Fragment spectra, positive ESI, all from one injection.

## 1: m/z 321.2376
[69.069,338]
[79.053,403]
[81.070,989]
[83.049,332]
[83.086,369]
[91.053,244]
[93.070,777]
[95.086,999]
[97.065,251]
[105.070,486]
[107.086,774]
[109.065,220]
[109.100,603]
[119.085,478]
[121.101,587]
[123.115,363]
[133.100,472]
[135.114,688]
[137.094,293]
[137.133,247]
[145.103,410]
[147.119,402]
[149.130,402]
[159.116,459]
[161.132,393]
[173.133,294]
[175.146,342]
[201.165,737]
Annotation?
Ion formula probably C18H34NaO3+. The call may need more than this one scan. Estimated probability 0.60. Retention time: 17.2 min.
Fragment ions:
- 69.069: C5H9+
- 81.070: C6H9+
- 83.049: C5H7O+
- 83.086: C6H11+
- 93.070: C7H9+
- 95.086: C7H11+
- 97.065: C6H9O+
- 105.070: C8H9+
- 107.086: C8H11+
- 109.065: C7H9O+
- 119.085: C9H11+
- 121.101: C9H13+
- 137.133: C10H17+
- 145.103: C11H13+
- 173.133: C13H17+
- 201.165: C15H21+

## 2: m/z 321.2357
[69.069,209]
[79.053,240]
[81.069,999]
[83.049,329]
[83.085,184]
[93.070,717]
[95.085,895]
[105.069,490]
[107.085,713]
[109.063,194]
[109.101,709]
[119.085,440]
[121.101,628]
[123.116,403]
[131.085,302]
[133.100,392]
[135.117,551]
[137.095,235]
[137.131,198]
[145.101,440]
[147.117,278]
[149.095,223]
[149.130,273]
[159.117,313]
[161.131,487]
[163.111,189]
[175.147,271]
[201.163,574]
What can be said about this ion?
Ion formula probably C18H34NaO3+. The call may need more than this one scan. Estimated probability 0.53. Retention time: 16.7 min.
Fragment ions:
- 69.069: C5H9+
- 83.049: C5H7O+
- 83.085: C6H11+
- 93.070: C7H9+
- 95.085: C7H11+
- 107.085: C8H11+
- 119.085: C9H11+
- 121.101: C9H13+
- 131.085: C10H11+
- 135.117: C10H15+
- 145.101: C11H13+
- 147.117: C11H15+
- 159.117: C12H15+
- 163.111: C11H15O+

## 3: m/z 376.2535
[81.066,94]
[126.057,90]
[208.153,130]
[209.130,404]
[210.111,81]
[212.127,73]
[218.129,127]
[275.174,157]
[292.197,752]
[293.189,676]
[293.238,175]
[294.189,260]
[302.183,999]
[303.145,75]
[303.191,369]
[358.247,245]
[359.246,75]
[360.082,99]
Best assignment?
Ion formula probably C21H34N3O3+. Estimated probability 0.63. Retention time: 12.8 min.
Fragment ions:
- 209.130: C11H17N2O2+
- 210.111: C11H16NO3+
- 212.127: C11H18NO3+
- 218.129: C12H16N3O+
- 275.174: C16H23N2O2+
- 302.183: C17H24N3O2+ (loss of C4H10O)
- 358.247: C21H32N3O2+ (loss of H2O)
Candidates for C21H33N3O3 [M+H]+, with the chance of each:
- CC(C)(C)C(=O)Nc1cc(NC(=O)C(C)(C)C)cc(NC(=O)C(C)(C)C)c1: 43%
- CC(C)CC(=O)Nc1cc(NC(=O)C(C)(C)C)cc(NC(=O)C(C)(C)C)c1: 4%
- something else: 53%

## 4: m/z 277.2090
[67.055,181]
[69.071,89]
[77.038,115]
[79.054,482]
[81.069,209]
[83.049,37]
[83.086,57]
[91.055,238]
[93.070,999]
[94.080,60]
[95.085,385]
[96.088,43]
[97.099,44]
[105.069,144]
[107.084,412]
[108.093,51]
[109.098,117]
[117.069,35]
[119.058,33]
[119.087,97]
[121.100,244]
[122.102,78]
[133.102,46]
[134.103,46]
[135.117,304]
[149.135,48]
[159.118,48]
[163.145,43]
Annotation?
Ion formula probably C16H30NaO2+. Estimated probability 0.72. Retention time: 14.8 min.
Fragment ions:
- 67.055: C5H7+
- 69.071: C5H9+
- 83.086: C6H11+
- 91.055: C7H7+
- 93.070: C7H9+
- 95.085: C7H11+
- 97.099: C7H13+
- 119.087: C9H11+
- 133.102: C10H13+
- 135.117: C10H15+

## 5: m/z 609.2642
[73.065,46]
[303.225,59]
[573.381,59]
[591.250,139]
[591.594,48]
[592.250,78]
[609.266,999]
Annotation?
Ion formula probably C32H42NaO10+. A better scan would help confirm this. Retention time: 20.6 min.

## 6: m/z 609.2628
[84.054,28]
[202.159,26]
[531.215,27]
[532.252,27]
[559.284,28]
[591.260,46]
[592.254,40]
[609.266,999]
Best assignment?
Ion formula probably C32H42NaO10+. A better scan would help confirm this. Retention time: 20.1 min.

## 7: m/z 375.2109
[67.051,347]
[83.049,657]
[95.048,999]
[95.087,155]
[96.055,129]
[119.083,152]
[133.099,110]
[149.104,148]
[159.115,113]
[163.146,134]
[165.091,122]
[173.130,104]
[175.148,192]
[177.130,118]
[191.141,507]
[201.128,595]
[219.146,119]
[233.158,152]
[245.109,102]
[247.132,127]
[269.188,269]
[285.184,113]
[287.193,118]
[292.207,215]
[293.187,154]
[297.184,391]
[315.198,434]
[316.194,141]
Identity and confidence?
Ion formula probably C22H31O5+. Estimated probability 0.80. Retention time: 13.2 min.
Fragment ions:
- 83.049: C5H7O+
- 95.048: C6H7O+
- 95.087: C7H11+
- 119.083: C9H11+
- 159.115: C12H15+
- 163.146: C12H19+
- 165.091: C10H13O2+
- 175.148: C13H19+
- 191.141: C13H19O+
- 201.128: C14H17O+
- 247.132: C15H19O3+
- 269.188: C19H25O+
- 285.184: C19H25O2+ (loss of C3H6O3)
- 293.187: C21H25O+ (loss of CH6O4)
- 297.184: C20H25O2+ (loss of C2H6O3)
- 315.198: C20H27O3+ (loss of C2H4O2)

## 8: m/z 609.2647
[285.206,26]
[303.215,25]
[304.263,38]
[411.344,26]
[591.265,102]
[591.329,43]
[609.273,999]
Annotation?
Ion formula probably C32H42NaO10+. A better scan would help confirm this. Retention time: 20.1 min.

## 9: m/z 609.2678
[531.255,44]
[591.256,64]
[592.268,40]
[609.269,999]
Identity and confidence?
Ion formula probably C32H42NaO10+. Estimated probability 0.85. Retention time: 20.1 min.
Fragment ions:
- 591.256: C32H40NaO9+ (loss of H2O)
- 609.269: C32H42NaO10+ precursor
Candidates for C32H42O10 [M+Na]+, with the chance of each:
- COc1c(CC=C(C)C)c2c(c(O)c1C(C)=O)C(CC(C)C)C1C(=O)C(C(C)=O)=C3OC(C(C)(C)O)CC3(O)C1(O)O2: 12%
- something else: 88%

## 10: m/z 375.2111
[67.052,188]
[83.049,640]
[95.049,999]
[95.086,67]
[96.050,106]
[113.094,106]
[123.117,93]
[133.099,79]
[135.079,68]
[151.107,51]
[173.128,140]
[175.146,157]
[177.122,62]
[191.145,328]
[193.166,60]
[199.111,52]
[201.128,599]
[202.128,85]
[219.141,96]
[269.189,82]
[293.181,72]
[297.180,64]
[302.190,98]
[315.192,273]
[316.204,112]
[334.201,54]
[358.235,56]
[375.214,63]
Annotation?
Ion formula probably C22H31O5+. Estimated probability 0.80. Retention time: 13.2 min.
Fragment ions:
- 83.049: C5H7O+
- 95.049: C6H7O+
- 95.086: C7H11+
- 113.094: C7H13O+
- 123.117: C9H15+
- 135.079: C9H11O+
- 175.146: C13H19+
- 199.111: C14H15O+
- 201.128: C14H17O+
- 269.189: C19H25O+
- 315.192: C20H27O3+ (loss of C2H4O2)
- 375.214: C22H31O5+ precursor

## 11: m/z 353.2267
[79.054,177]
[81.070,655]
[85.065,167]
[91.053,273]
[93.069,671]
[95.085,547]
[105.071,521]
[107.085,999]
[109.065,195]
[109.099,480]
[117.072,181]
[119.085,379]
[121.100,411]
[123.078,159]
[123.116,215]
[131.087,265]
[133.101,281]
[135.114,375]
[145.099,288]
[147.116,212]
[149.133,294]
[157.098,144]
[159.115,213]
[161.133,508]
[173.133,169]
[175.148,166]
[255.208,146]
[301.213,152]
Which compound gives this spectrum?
C18H34NaO5+; most likely C18H34O5 as [M+Na]+. No structure assigned. Estimated probability 0.74. Retention time: 12.8 min.
Fragment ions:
- 79.054: C6H7+
- 81.070: C6H9+
- 85.065: C5H9O+
- 93.069: C7H9+
- 95.085: C7H11+
- 105.071: C8H9+
- 107.085: C8H11+
- 109.065: C7H9O+
- 119.085: C9H11+
- 123.078: C6H12NaO+
- 123.116: C9H15+
- 131.087: C10H11+
- 133.101: C10H13+
- 149.133: C11H17+
- 161.133: C12H17+
- 173.133: C13H17+
- 175.148: C13H19+

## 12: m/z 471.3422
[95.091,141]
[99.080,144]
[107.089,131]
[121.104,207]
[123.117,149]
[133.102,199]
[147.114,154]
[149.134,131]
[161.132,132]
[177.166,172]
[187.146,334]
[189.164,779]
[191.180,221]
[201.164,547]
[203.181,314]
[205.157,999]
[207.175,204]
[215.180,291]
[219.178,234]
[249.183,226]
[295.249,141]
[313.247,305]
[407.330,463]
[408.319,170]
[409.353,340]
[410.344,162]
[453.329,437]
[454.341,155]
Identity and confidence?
Ion formula probably C30H47O4+. Estimated probability 0.83. Retention time: 16.6 min.
Fragment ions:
- 99.080: C6H11O+
- 123.117: C9H15+
- 133.102: C10H13+
- 149.134: C11H17+
- 161.132: C12H17+
- 187.146: C14H19+
- 189.164: C14H21+
- 191.180: C14H23+
- 201.164: C15H21+
- 203.181: C15H23+
- 205.157: C14H21O+
- 207.175: C14H23O+
- 215.180: C16H23+
- 249.183: C16H25O2+
- 407.330: C29H43O+ (loss of CH2O2 + H2O)
Candidates, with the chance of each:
- euscaphic acid, CC1CCC2(C(=O)O)CCC3(C)C(=CCC4C5(C)CC(O)C(O)C(C)(C)C5CCC43C)C2C1(C)O as [M+H-H2O]+: 11%
- Lantic acid, CC1CCC2(C(=O)O)CCC3(C)C(=CCC4C56CCC(O)(OC5)C(C)(C)C6CCC43C)C2C1C as [M+H]+: 5%
- 3-Oxopomolic acid, CC1CCC2(C(=O)O)CCC3(C)C(=CCC4C5(C)CCC(=O)C(C)(C)C5CCC43C)C2C1(C)O as [M+H]+: 4%
- Lantanolic acid, CC1(C)CCC2(C(=O)O)CCC3(C)C(=CCC4C56CCC(O)(OC5)C(C)(C)C6CCC43C)C2C1 as [M+H]+: 3%
- something else: 77%

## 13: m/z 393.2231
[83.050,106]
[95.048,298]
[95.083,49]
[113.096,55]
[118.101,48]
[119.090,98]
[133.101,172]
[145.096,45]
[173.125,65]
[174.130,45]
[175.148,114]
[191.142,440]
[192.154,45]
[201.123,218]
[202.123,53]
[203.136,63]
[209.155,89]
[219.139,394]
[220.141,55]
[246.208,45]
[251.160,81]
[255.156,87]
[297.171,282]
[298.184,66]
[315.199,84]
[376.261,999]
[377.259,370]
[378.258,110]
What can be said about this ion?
Ion formula probably C22H33O6+. Class: Prenol lipids. Estimated probability 0.63. Retention time: 13.2 min.
Fragment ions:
- 83.050: C5H7O+
- 95.048: C6H7O+
- 113.096: C7H13O+
- 133.101: C10H13+
- 175.148: C13H19+
- 191.142: C13H19O+
- 209.155: C13H21O2+
- 219.139: C14H19O2+
- 297.171: C16H25O5+ (loss of C6H8O)
Candidates, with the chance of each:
- Forskolin, C=CC1(C)CC(=O)C2(O)C(C)(O1)C(OC(C)=O)C(O)C1C(C)(C)CCC(O)C12C as [M+H-H2O]+: 30%
- C=CC1(C)CC(=O)C2(O)C(C)(O1)C(OC(C)=O)C=C1C(C)(C)CCC(O)C12C as [M+H]+: 3%
- something else: 67%

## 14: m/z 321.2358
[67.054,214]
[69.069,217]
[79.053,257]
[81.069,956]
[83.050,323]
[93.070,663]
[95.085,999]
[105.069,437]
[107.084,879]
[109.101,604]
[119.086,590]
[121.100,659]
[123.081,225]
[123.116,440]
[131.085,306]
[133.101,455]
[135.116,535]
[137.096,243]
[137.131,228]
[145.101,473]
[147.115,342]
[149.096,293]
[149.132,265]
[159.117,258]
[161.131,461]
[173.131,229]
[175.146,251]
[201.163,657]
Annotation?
Ion formula probably C18H34NaO3+. The call may need more than this one scan. Estimated probability 0.54. Retention time: 16.7 min.
Fragment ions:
- 67.054: C5H7+
- 69.069: C5H9+
- 83.050: C5H7O+
- 93.070: C7H9+
- 109.101: C8H13+
- 119.086: C9H11+
- 123.081: C8H11O+
- 131.085: C10H11+
- 133.101: C10H13+
- 135.116: C10H15+
- 137.096: C9H13O+
- 145.101: C11H13+
- 149.096: C10H13O+
- 149.132: C11H17+
- 159.117: C12H15+

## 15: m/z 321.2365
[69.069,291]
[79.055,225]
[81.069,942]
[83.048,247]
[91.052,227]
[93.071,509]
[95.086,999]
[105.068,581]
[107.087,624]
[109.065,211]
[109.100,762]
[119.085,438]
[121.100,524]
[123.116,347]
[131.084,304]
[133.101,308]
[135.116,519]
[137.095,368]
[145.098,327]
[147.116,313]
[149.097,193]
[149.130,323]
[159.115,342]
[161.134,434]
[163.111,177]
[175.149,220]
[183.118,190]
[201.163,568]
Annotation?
Ion formula probably C18H34NaO3+. The call may need more than this one scan. Estimated probability 0.56. Retention time: 17.2 min.
Fragment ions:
- 69.069: C5H9+
- 79.055: C6H7+
- 93.071: C7H9+
- 95.086: C7H11+
- 107.087: C8H11+
- 109.065: C7H9O+
- 133.101: C10H13+
- 135.116: C10H15+
- 149.097: C10H13O+
- 175.149: C13H19+

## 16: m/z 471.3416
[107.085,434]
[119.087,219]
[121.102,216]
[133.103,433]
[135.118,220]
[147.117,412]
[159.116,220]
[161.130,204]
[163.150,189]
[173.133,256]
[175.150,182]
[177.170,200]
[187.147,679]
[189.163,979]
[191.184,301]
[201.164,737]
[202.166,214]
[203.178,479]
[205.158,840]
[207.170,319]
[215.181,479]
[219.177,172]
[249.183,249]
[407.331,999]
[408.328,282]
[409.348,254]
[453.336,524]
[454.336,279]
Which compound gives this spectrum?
Ion formula probably C30H47O4+. Estimated probability 0.83. Retention time: 16.6 min.
Fragment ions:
- 107.085: C8H11+
- 119.087: C9H11+
- 121.102: C9H13+
- 133.103: C10H13+
- 135.118: C10H15+
- 147.117: C11H15+
- 159.116: C12H15+
- 163.150: C12H19+
- 173.133: C13H17+
- 175.150: C13H19+
- 187.147: C14H19+
- 189.163: C14H21+
- 201.164: C15H21+
- 203.178: C15H23+
- 205.158: C14H21O+
- 215.181: C16H23+
- 219.177: C15H23O+
- 249.183: C16H25O2+
- 407.331: C29H43O+ (loss of CH2O2 + H2O)
- 409.348: C29H45O+ (loss of CH2O3)
- 453.336: C30H45O3+ (loss of H2O)
Candidates, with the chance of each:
- euscaphic acid, CC1CCC2(C(=O)O)CCC3(C)C(=CCC4C5(C)CC(O)C(O)C(C)(C)C5CCC43C)C2C1(C)O as [M+H-H2O]+: 11%
- Lantic acid, CC1CCC2(C(=O)O)CCC3(C)C(=CCC4C56CCC(O)(OC5)C(C)(C)C6CCC43C)C2C1C as [M+H]+: 5%
- 3-Oxopomolic acid, CC1CCC2(C(=O)O)CCC3(C)C(=CCC4C5(C)CCC(=O)C(C)(C)C5CCC43C)C2C1(C)O as [M+H]+: 4%
- Lantanolic acid, CC1(C)CCC2(C(=O)O)CCC3(C)C(=CCC4C56CCC(O)(OC5)C(C)(C)C6CCC43C)C2C1 as [M+H]+: 3%
- something else: 77%

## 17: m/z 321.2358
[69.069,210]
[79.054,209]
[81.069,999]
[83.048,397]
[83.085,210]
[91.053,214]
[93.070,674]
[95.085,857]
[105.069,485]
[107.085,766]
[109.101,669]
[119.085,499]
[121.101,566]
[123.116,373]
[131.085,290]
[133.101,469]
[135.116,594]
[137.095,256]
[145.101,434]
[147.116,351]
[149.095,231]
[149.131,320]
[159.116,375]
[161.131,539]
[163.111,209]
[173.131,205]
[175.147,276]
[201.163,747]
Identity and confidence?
Ion formula probably C18H34NaO3+. The call may need more than this one scan. Estimated probability 0.54. Retention time: 16.7 min.
Fragment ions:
- 69.069: C5H9+
- 79.054: C6H7+
- 81.069: C6H9+
- 83.085: C6H11+
- 93.070: C7H9+
- 95.085: C7H11+
- 107.085: C8H11+
- 109.101: C8H13+
- 121.101: C9H13+
- 133.101: C10H13+
- 145.101: C11H13+

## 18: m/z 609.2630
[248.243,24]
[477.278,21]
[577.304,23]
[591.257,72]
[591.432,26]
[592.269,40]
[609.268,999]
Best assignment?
Ion formula probably C32H42NaO10+. A better scan would help confirm this. Estimated probability 0.83. Retention time: 20.1 min.
Fragment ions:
- 591.257: C32H40NaO9+ (loss of H2O)
- 609.268: C32H42NaO10+ precursor

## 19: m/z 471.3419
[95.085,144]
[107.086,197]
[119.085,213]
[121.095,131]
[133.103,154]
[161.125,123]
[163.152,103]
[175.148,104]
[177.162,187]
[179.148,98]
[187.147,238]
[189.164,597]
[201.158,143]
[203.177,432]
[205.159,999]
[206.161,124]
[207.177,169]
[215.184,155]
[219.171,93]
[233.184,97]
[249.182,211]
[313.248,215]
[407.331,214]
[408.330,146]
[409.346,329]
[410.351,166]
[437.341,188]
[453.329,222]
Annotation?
Ion formula probably C30H47O4+. Estimated probability 0.75. Retention time: 16.6 min.
Fragment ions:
- 95.085: C7H11+
- 107.086: C8H11+
- 119.085: C9H11+
- 133.103: C10H13+
- 175.148: C13H19+
- 177.162: C13H21+
- 187.147: C14H19+
- 189.164: C14H21+
- 203.177: C15H23+
- 205.159: C14H21O+
- 249.182: C16H25O2+
- 407.331: C29H43O+ (loss of CH2O2 + H2O)
- 409.346: C29H45O+ (loss of CH2O3)
Candidates, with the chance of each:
- euscaphic acid, CC1CCC2(C(=O)O)CCC3(C)C(=CCC4C5(C)CC(O)C(O)C(C)(C)C5CCC43C)C2C1(C)O as [M+H-H2O]+: 28%
- Gypsogenin, CC1(C)CCC2(C(=O)O)CCC3(C)C(=CCC4C5(C)CCC(O)C(C)(C=O)C5CCC43C)C2C1 as [M+H]+: 8%
- Lup-20(29)-en-28-oic acid, 2,3-dihydroxy-, C=C(C)C1CCC2(C(=O)O)CCC3(C)C(=CCC4C5(C)CC(O)C(O)C(C)(C)C5CCC43C)C12 as [M+H]+: 3%
- something else: 61%

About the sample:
Sample origin: Eremophila fraseri
Mass spectrometer: micrOTOF-Q II
This injection: material: leaf extract; phylogenetic clade: h11; setting: eremean
Study: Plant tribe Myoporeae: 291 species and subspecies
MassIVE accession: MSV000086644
